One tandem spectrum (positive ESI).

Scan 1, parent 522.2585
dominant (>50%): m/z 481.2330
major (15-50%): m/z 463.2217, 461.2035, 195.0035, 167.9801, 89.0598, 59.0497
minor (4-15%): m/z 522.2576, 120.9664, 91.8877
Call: Low-mass fragments fit 89.0598 C4H9O2+, 59.0497 C3H7O+. Elutes at 5.0 min.

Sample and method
Source: Homo sapiens
Instrument: Q Exactive
Study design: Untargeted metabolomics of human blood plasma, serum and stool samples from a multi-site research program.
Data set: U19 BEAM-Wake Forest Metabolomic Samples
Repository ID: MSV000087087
